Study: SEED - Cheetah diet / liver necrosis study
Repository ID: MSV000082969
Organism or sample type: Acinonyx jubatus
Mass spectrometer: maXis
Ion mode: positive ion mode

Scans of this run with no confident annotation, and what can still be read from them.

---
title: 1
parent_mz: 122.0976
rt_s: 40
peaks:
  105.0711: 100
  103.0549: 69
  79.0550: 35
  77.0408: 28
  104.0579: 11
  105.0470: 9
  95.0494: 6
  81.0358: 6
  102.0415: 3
Mass differences fit NH3 to 105.0711, C2H7N to 77.0408. By mass alone: 105.0711 C8H9+, 79.0550 C6H7+.

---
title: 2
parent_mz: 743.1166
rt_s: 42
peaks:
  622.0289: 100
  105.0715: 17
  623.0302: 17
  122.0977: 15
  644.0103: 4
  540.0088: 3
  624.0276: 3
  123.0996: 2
By mass alone: 122.0977 C8H12N+, 105.0715 C8H9+.

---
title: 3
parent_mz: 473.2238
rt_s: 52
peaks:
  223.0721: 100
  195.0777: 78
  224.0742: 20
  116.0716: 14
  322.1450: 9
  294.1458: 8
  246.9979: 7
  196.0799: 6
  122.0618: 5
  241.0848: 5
By mass alone: 122.0618 C7H8NO+, 116.0716 C5H10NO2+.

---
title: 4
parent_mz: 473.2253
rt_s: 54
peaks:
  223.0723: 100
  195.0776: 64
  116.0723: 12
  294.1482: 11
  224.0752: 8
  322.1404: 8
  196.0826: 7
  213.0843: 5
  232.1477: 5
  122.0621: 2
Tentative composition C20H33N4O9+. This ion alone may not settle the call.
Peak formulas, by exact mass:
294.1482 C14H20N3O4+
223.0723 C10H11N2O4+
213.0843 C4H13N4O6+
195.0776 C9H11N2O3+
116.0723 C5H10NO2+

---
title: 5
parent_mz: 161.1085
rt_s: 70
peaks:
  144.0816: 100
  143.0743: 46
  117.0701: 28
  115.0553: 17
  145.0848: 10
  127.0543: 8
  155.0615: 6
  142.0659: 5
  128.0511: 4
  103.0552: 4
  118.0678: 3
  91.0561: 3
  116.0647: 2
[M+H]+ of C10H12N2, probably Tryptamine, NCCc1c[nH]c2ccccc12. Class: Indoles and derivatives.
Structure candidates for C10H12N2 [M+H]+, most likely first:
Tryptamine, NCCc1c[nH]c2ccccc12, p=83%
none of these, p=17%
Peak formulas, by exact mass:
144.0816 C10H10N+
143.0743 C10H9N+•
117.0701 C9H9+
115.0553 C9H7+
103.0552 C8H7+

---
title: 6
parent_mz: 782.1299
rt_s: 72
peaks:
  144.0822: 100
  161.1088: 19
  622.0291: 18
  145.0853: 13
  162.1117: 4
By mass alone: 161.1088 C10H13N2+, 144.0822 C10H10N+.

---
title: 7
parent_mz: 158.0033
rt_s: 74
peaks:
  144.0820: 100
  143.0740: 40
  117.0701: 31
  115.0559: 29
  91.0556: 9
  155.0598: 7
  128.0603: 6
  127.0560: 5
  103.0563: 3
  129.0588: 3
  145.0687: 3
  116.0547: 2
Unknown.

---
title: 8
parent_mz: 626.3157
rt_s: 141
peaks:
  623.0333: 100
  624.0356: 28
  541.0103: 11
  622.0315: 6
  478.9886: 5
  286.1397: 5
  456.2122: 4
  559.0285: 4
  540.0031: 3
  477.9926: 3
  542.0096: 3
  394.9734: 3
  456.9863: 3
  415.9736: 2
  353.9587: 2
Tentative composition C27H44N7O10+. The call may need more than this one scan. Much of the strong signal is not assigned to this ion.

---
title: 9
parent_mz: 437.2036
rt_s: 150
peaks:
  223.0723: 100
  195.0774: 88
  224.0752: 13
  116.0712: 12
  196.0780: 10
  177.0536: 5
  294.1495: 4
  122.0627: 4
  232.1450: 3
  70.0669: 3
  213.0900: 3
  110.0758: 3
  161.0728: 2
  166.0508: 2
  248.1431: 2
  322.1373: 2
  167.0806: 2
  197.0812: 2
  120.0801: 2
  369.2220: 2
Tentative composition C20H29N4O7+.
Peak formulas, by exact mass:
223.0723 C10H11N2O4+
195.0774 C9H11N2O3+
116.0712 C5H10NO2+

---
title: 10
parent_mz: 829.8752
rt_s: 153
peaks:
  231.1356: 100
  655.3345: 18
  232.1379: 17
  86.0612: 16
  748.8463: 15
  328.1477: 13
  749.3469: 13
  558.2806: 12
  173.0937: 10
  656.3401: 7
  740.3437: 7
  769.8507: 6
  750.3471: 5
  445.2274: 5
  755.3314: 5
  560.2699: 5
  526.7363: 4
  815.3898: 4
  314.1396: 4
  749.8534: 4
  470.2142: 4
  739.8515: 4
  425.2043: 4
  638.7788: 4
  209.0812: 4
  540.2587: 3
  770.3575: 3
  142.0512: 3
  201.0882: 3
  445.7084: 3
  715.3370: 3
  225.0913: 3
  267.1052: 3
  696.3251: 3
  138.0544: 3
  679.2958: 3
By mass alone: 173.0937 C7H13N2O3+, 86.0612 C4H8NO+.

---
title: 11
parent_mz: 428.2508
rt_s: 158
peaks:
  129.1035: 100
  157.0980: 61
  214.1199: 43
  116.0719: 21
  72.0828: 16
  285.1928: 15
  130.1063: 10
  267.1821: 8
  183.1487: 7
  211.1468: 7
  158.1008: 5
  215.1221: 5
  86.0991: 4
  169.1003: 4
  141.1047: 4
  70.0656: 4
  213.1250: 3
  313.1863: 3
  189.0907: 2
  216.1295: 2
[M+H]+ of C19H33N5O6; a weak lead is CC(C)C(NC(=O)CN)C(=O)NCC(=O)NC(C(=O)N1CCCC1C(=O)O)C(C)C or something close to it. Class: Polypeptides.
Structure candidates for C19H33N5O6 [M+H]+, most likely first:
CC(C)C(NC(=O)CN)C(=O)NCC(=O)NC(C(=O)N1CCCC1C(=O)O)C(C)C, p=61%
none of these, p=39%
Peak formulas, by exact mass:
267.1821 C12H27O6+
214.1199 C9H16N3O3+
211.1468 C11H19N2O2+
157.0980 C7H13N2O2+
129.1035 C6H13N2O+
116.0719 C5H10NO2+

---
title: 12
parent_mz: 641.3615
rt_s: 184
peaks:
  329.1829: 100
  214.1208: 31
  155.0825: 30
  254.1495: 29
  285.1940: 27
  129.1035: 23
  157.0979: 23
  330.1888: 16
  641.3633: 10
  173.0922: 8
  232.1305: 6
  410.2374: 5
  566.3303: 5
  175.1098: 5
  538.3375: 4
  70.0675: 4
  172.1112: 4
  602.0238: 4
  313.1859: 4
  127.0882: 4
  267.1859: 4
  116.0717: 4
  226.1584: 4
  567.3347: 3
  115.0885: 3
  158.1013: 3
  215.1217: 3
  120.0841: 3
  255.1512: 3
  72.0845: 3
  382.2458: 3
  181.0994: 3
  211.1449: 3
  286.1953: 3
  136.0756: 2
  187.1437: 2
[M+H]+ of C28H48N8O9; a weak lead is CC(C)C(NC(=O)CN)C(=O)NCC(=O)NC(C(=O)N1CCCC1C(=O)NCC(=O)NC(C(=O)NCC(=O)O)C(C)C)C(C)C or something close to it. Class: Polypeptides.
Structure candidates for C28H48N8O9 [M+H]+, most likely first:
CC(C)C(NC(=O)CN)C(=O)NCC(=O)NC(C(=O)N1CCCC1C(=O)NCC(=O)NC(C(=O)NCC(=O)O)C(C)C)C(C)C, p=59%
none of these, p=41%
Peak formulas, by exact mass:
641.3633 precursor
538.3375 C25H44N7O6+
285.1940 C13H25N4O3+
232.1305 C9H18N3O4+
214.1208 C9H16N3O3+
175.1098 C7H15N2O3+
157.0979 C7H13N2O2+
155.0825 C7H11N2O2+
129.1035 C6H13N2O+

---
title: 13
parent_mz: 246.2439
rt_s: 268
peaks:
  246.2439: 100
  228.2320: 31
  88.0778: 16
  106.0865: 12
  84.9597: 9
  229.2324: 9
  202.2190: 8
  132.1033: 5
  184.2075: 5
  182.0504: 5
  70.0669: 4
Composition C14H32NO2+; not identified further. A better scan would help confirm this.

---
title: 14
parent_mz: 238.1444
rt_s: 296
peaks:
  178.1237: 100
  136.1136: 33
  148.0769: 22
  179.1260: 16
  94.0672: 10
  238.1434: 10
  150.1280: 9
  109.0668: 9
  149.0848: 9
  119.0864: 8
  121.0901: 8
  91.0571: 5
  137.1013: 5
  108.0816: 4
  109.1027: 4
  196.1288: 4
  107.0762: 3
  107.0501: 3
Likely formula C13H19NO3 ([M+H]+, ion C13H20NO3+).
Peak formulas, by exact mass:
238.1434 precursor
178.1237 C11H16NO+
150.1280 C10H16N+
148.0769 C9H10NO+
136.1136 C9H14N+
119.0864 C9H11+

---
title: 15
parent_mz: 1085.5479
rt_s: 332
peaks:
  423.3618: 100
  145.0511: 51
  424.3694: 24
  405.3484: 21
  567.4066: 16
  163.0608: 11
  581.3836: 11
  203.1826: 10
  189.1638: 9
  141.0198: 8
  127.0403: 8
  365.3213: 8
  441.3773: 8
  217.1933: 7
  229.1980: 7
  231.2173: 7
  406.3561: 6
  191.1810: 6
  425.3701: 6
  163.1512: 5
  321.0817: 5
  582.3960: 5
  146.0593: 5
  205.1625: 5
By mass alone: 141.0198 C6H5O4+, 127.0403 C6H7O3+.
